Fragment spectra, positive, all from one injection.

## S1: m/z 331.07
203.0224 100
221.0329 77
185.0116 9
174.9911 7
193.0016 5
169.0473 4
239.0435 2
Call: Likely metal adduct ion. RT = 39 s

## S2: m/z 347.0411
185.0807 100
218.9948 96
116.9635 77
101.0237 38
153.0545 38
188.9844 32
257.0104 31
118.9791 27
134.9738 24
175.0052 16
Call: Small ions: 101.0237 C4H5O3+. RT = 40 s

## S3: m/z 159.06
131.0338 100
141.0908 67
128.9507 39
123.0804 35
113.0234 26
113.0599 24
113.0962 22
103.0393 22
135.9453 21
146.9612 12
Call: Not annotated. RT = 36 s

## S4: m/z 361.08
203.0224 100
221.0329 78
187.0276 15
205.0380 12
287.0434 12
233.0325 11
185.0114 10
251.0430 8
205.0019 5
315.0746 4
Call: Unassigned. RT = 37 s

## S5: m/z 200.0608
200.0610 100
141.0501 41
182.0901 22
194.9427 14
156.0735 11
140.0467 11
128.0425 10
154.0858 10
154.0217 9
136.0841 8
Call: No annotation. RT = 39 s

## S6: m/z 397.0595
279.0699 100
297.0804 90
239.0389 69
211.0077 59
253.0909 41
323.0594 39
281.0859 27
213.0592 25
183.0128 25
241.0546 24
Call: Unassigned. RT = 37 s

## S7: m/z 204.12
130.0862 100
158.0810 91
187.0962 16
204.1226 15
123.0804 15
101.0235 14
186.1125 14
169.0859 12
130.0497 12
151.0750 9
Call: Small ions: 130.0862 C6H12NO2+, 130.0497 C5H8NO3+. RT = 38 s

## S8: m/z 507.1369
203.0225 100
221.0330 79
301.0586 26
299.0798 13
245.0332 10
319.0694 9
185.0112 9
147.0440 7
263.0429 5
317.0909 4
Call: Unassigned. RT = 40 s

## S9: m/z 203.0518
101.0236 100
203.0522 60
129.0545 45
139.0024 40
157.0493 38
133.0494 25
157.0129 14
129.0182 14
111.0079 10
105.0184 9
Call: Small ions: 105.0184 C3H5O4+. RT = 36 s

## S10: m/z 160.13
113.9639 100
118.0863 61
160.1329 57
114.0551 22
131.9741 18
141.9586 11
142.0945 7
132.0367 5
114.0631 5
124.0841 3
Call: Unassigned. RT = 38 s

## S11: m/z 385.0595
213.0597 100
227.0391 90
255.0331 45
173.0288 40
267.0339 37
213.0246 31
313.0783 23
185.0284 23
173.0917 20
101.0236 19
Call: Small ions: 173.0917 C7H13N2O3+, 101.0236 C4H5O3+. RT = 40 s

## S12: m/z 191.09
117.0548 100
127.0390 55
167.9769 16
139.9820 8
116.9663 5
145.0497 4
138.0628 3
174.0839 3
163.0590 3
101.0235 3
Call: Small ions: 117.0548 C5H9O3+. RT = 38 s

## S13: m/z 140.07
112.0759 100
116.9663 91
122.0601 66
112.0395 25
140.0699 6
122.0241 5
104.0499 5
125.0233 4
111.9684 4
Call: Small ions: 122.0601 C7H8NO+, 112.0759 C6H10NO+, 112.0395 C5H6NO2+. RT = 36 s

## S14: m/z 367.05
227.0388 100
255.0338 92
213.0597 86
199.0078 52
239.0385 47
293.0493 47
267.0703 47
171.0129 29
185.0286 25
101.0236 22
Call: Small ions: 101.0236 C4H5O3+. RT = 38 s

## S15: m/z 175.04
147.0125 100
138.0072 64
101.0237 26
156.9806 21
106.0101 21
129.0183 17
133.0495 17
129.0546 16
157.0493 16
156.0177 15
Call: Unassigned. RT = 39 s

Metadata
The study covers: Homo sapiens, Felis catus
Acquired on: qExactive
Extract: 70% methanol swab extract
Method: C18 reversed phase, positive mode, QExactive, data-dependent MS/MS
Study: Fermentation Festival Samples GNPS
